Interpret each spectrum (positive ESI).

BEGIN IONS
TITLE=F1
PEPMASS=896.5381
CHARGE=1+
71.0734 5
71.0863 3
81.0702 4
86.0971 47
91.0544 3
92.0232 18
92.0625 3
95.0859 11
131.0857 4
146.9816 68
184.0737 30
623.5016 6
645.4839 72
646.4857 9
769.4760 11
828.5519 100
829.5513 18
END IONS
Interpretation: Fragments with one fitting formula: 95.0859 C7H11+, 86.0971 C5H12N+. It comes off at 12.8 min.

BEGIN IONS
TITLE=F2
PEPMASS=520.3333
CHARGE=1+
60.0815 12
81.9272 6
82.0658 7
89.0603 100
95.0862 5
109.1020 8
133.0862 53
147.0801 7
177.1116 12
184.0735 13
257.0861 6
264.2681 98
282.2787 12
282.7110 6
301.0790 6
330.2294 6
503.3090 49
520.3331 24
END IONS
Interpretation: [M+NH4]+ of C22H46O12, probably undecaethylene glycol, OCCOCCOCCOCCOCCOCCOCCOCCOCCOCCOCCO. A better scan would help confirm this. It comes off at 12.8 min.
Peak formulas, by exact mass: 89.0603 C4H9O2+; 95.0862 C7H11+; 109.1020 C8H13+; 133.0862 C6H13O3+; 147.0801 C10H11O+; 184.0735 C9H12O4+•; 503.3090 C22H47O12+ (loss of NH3); 520.3331 precursor
Candidates for C22H46O12 [M+NH4]+, with the chance of each: 71% undecaethylene glycol, OCCOCCOCCOCCOCCOCCOCCOCCOCCOCCOCCO; 29% not listed

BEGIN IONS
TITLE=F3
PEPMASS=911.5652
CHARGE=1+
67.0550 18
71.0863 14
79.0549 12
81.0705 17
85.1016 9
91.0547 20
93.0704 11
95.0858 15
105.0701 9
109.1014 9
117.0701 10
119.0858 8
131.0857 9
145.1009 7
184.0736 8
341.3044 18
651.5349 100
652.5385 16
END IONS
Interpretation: Probably PI 40:6, C49H83O13P, as [M+H]+. It comes off at 12.8 min.
Peak formulas, by exact mass: 67.0550 C5H7+; 71.0863 C5H11+; 79.0549 C6H7+; 81.0705 C6H9+; 85.1016 C6H13+; 91.0547 C7H7+; 93.0704 C7H9+; 95.0858 C7H11+; 105.0701 C8H9+; 109.1014 C8H13+; 117.0701 C9H9+; 119.0858 C9H11+; 131.0857 C10H11+; 145.1009 C11H13+

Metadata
Source: Homo sapiens
MS platform: Q-Exactive MS
Study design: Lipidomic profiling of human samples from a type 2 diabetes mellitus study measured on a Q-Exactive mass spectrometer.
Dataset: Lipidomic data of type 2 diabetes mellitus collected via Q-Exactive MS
